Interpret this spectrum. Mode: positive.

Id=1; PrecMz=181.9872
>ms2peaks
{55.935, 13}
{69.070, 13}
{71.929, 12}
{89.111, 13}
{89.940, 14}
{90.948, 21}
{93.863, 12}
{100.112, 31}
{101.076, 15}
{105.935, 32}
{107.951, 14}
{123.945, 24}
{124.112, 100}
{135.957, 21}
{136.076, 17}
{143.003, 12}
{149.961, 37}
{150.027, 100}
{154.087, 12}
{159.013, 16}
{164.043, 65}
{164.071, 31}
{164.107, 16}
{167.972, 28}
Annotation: Reads as iron adduct ion (FeC3H10O5+). A better scan would help confirm this. It comes off at 6.0 min.

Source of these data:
MS platform: Q Exactive HF
Extract: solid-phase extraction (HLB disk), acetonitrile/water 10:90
Material: river surface water
Setting: river, Luxembourg monitoring
Method: LC-HRMS Q Exactive HF, positive mode
Project: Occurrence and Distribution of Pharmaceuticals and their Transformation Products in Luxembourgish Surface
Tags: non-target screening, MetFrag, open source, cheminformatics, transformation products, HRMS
